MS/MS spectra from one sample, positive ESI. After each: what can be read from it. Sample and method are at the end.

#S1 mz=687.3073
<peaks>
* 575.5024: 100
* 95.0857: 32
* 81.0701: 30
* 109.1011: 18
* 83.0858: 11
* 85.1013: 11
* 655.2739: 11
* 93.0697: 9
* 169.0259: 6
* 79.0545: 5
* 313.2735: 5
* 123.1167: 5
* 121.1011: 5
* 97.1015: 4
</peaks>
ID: Low-mass fragments fit 109.1011 C8H13+, 95.0857 C7H11+, 93.0697 C7H9+, 85.1013 C6H13+, 83.0858 C6H11+, 81.0701 C6H9+, 79.0545 C6H7+. Formula: undetermined. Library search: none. Elutes at 5.3 min.

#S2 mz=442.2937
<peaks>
* 169.0262: 100 (C4H10O5P+)
* 313.2735: 54 (C19H37O3+)
* 112.9998: 30 (CH6O4P+)
* 407.2566: 7 (C20H40O6P+ (H2O + NH3 lost))
* 95.0491: 6 (C6H7O+)
* 95.0856: 6 (C7H11+)
* 81.0701: 4
* 85.1013: 4
* 109.1015: 3
* 123.1169: 2
* 83.0857: 2
</peaks>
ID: [M+NH4]+ of C20H41O7P; a weak lead is CCCCCCCCCCCCCCCC(=O)OCC(O)COP(=O)(O)OC or something close to it. Likely class: Glycerophospholipids. Elutes at 5.3 min.
Ranked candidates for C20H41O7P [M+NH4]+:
- CCCCCCCCCCCCCCCC(=O)OCC(O)COP(=O)(O)OC 54%
- CCCCCCCCCCCCCCCC(=O)OC(CO)COP(=O)(O)OC (in silico) 3%
- not listed 43%

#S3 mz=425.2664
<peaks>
* 169.0262: 100 (C4H10O5P+)
* 112.9999: 43 (CH6O4P+)
* 313.2735: 42 (C19H37O3+)
* 95.0856: 7 (C7H11+)
* 85.1014: 6 (C6H13+)
* 83.0857: 4
* 81.0701: 4
* 109.1013: 4
* 187.0371: 2
</peaks>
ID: [M+H]+ of C20H41O7P; a weak lead is CCCCCCCCCCCCCCCC(=O)OCC(O)COP(=O)(O)OC or something close to it. Elutes at 5.3 min.
Ranked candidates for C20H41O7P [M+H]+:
- CCCCCCCCCCCCCCCC(=O)OCC(O)COP(=O)(O)OC 62%
- CCCCCCCCCCCCCCCC(=O)OC(CO)COP(=O)(O)OC (in silico) 5%
- not listed 33%

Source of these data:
Species: Cucumis melo
Acquired on: q-exactive
Treatment: untreated seeds (control)
Material: stem
Time: 45 days plant
Study: Bacterized plants 2 - control and 3610
Keywords: Bacillus, melon
